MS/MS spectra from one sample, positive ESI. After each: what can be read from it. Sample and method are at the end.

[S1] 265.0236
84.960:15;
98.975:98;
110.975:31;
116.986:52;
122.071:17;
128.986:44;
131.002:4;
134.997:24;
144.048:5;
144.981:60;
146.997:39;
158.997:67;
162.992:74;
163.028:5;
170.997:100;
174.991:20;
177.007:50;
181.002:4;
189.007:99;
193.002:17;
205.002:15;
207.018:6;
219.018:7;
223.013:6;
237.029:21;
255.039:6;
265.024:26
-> Reads as calcium adduct ion (CaC7H13O8+). (p = 0.97). It comes off at 0.3 min.

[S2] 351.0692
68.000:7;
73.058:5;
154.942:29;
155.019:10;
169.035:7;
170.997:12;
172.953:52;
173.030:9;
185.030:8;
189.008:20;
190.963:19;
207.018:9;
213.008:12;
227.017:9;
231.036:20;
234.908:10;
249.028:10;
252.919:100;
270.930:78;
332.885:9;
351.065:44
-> Reads as inorganic or metal-containing ion. This scan alone may not settle the call. (p = 0.78). It comes off at 0.3 min.

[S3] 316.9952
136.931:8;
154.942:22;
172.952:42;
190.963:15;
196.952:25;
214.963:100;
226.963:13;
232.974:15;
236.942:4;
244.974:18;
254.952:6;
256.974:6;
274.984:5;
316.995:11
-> Reads as inorganic or metal-containing ion. (p = 0.80). It comes off at 0.3 min.

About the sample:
Species: Homo sapiens
MS platform: Q Exactive
Preparation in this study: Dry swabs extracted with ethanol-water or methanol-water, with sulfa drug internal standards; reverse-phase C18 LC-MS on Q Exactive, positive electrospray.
Extract: methanol-water (4:1)
Time: day 14
Method: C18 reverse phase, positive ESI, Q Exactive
Material: saliva swab
Treatment: bacteriophage therapy with antibiotics
Clinical group: Staphylococcus aureus device infection
Dataset: Bacteriophage
Keywords: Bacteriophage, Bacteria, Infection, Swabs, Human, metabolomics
